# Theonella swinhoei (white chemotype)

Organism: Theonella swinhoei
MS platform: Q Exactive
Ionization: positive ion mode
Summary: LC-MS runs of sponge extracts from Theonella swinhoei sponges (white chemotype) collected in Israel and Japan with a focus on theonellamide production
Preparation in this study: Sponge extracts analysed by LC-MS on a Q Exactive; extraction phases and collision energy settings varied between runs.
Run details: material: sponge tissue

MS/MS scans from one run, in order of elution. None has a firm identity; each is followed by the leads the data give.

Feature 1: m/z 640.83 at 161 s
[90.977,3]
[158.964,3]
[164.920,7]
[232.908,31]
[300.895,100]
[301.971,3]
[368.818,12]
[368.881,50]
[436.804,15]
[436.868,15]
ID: Reads as inorganic or metal-containing ion.

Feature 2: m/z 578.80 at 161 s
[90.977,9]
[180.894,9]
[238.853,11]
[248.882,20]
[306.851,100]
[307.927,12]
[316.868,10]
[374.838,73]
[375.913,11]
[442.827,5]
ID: Reads as inorganic or metal-containing ion.

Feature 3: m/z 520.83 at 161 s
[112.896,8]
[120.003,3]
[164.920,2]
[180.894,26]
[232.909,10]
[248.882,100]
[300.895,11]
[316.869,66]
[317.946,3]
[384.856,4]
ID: Reads as inorganic or metal-containing ion.

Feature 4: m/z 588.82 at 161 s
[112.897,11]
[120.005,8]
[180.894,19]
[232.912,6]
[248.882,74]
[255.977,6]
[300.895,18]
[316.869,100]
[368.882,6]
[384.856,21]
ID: Reads as inorganic or metal-containing ion.

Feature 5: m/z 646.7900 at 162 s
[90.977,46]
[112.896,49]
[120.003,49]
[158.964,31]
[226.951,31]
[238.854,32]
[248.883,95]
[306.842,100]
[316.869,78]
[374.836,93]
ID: Reads as inorganic or metal-containing ion.

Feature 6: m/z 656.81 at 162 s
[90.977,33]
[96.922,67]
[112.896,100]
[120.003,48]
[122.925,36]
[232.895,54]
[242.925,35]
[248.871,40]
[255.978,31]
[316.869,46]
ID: Reads as inorganic or metal-containing ion.

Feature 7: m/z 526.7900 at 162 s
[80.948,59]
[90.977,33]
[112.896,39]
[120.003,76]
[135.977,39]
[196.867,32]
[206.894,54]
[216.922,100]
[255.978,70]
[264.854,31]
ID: Reads as inorganic or metal-containing ion.

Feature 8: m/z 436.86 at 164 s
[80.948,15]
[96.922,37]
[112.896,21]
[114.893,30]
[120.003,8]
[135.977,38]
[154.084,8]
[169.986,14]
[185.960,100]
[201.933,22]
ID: Reads as inorganic or metal-containing ion.
